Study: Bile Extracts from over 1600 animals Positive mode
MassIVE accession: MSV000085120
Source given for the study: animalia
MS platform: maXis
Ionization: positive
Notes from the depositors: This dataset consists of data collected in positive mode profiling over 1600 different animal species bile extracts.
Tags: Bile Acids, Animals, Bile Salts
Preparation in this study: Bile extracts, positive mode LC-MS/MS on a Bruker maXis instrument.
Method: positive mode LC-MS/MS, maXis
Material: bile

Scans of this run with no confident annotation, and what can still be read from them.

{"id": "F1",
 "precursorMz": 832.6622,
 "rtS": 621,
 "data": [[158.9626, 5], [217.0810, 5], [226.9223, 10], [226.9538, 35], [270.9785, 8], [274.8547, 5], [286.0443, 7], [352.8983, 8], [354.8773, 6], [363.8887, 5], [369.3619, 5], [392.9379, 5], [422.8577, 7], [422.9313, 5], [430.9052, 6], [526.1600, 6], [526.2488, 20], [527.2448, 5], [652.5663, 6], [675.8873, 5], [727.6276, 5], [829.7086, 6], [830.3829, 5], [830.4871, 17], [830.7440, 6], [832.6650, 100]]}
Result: Tentative composition C48H91NNaO8+. Another ion of the same compound would help confirm this.

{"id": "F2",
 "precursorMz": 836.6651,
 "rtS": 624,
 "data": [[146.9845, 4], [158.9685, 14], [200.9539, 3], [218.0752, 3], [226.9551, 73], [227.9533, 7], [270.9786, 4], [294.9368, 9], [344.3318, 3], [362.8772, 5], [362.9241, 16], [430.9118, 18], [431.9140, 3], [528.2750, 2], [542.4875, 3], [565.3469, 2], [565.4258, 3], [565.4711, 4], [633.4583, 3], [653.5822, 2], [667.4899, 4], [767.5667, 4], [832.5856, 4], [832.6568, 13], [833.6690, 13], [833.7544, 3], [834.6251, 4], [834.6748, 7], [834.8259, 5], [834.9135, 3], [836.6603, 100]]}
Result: Tentative composition C47H93N2NaO6P+. The selected precursor is its M+1 isotope peak.

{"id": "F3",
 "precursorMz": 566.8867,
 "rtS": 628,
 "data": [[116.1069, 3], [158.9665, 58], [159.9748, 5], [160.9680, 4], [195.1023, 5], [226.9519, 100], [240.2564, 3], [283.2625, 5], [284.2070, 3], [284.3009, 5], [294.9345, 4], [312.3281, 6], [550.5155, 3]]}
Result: Likely inorganic or metal-containing ion.

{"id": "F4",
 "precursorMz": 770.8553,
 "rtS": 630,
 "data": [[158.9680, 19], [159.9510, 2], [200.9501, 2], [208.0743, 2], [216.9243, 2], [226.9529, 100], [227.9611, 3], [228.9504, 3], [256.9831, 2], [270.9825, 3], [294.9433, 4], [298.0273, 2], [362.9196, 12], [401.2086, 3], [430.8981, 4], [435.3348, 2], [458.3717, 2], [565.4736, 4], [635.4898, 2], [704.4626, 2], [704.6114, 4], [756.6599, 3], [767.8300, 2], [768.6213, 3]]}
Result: Probably not a sample metabolite as such: salt cluster ion, C11H7O18F6Na10+.

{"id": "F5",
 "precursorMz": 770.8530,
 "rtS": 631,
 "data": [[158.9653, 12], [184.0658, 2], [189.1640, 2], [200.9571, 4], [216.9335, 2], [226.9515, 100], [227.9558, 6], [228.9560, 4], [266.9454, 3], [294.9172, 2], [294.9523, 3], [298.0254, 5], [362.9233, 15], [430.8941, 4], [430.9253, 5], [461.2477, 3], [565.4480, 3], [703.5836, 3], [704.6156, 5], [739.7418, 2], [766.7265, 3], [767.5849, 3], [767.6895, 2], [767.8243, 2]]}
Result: Probably not a sample metabolite as such: salt cluster ion, C11H7O18F6Na10+.

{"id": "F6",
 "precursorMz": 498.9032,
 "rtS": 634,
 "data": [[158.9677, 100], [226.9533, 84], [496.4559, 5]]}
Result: Likely inorganic or metal-containing ion. A better scan would help confirm this.

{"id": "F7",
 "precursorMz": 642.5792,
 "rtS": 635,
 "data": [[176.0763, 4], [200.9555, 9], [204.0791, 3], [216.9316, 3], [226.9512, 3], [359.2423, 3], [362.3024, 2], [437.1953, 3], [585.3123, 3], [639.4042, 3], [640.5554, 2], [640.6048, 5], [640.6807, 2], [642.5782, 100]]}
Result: Tentative composition C42H76NO3+. A better scan would help confirm this.

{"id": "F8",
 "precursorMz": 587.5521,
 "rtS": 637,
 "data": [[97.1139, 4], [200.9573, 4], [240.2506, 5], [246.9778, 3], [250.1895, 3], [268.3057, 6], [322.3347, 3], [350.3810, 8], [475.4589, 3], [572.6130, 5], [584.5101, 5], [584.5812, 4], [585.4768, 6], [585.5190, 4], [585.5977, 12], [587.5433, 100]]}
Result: Likely inorganic or metal-containing ion. A better scan would help confirm this.

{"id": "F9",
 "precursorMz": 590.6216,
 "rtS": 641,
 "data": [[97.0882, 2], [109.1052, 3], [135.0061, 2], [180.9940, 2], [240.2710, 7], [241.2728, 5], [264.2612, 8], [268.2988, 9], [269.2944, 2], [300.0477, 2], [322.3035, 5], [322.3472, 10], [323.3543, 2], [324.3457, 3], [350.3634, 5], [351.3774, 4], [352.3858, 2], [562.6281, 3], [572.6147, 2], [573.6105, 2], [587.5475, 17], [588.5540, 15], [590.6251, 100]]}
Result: Precursor loses H2O to 572.6147, CO to 562.6281.

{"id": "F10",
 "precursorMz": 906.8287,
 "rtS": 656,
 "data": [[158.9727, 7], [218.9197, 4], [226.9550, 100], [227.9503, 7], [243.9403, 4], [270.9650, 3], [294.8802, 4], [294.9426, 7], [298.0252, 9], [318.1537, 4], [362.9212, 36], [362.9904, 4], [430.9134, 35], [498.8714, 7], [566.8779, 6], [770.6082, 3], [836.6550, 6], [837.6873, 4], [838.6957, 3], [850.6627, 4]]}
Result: Probably not a sample metabolite as such: salt cluster ion, C13H13O26Na14+. A better scan would help confirm this.

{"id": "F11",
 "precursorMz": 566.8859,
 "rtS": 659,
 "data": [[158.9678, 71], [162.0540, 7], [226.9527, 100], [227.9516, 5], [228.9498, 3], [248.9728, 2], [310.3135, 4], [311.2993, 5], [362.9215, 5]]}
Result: Likely inorganic or metal-containing ion.

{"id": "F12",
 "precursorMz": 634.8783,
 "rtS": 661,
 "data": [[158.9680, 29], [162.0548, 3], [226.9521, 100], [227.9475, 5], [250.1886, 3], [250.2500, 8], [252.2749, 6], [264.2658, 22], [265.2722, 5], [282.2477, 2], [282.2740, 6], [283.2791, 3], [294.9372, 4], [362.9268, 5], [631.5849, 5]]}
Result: Likely inorganic or metal-containing ion.

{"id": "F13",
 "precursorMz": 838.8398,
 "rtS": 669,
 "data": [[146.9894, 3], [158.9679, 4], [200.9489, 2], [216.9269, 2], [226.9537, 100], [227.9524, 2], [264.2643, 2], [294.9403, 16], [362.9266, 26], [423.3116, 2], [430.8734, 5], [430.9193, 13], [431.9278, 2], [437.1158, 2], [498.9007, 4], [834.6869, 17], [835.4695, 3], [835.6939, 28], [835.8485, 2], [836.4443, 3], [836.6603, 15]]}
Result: Probably not a sample metabolite as such: salt cluster ion, C12H8O20F6Na11+.

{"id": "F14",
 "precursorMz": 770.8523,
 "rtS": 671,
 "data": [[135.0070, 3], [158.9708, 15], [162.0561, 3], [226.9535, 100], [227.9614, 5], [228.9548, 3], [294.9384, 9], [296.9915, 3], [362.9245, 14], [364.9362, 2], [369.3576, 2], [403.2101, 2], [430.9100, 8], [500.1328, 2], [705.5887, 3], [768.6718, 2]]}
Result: Probably not a sample metabolite as such: salt cluster ion, C11H7O18F6Na10+.

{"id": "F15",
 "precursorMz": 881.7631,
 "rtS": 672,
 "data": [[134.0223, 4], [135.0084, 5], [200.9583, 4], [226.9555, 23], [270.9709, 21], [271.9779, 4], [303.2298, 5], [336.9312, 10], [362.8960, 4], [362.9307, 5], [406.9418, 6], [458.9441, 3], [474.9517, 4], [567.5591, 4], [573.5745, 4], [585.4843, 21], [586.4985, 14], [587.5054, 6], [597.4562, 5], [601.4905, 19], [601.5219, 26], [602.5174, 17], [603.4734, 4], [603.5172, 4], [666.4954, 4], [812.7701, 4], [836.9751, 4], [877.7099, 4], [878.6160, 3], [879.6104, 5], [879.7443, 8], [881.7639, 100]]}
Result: Tentative composition C57H101O6+. A better scan would help confirm this.

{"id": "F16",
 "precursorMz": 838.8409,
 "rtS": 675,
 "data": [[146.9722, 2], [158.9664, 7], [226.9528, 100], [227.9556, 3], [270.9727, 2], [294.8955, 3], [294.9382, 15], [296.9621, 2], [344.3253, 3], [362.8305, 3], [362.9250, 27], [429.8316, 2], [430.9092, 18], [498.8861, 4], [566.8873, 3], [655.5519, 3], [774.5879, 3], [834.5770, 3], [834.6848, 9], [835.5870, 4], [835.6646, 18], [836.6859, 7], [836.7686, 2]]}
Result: Probably not a sample metabolite as such: salt cluster ion, C12H8O20F6Na11+.
